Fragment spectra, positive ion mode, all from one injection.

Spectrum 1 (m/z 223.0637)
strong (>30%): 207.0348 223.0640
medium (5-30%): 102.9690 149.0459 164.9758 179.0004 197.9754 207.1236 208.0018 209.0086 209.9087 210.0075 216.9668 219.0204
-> Reads as siloxane background ion. A better scan would help confirm this. Elutes at 254 s.

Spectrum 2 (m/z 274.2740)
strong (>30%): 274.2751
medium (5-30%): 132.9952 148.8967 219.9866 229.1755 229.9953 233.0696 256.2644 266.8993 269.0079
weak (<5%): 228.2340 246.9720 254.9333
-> Ion formula probably C16H36NO2+. Elutes at 273 s.

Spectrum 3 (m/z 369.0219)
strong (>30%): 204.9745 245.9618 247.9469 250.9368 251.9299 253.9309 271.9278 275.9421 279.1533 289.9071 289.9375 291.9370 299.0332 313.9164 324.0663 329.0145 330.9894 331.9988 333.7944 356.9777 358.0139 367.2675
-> Reads as inorganic or metal-containing ion. Elutes at 325 s.

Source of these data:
Run details: blank injection
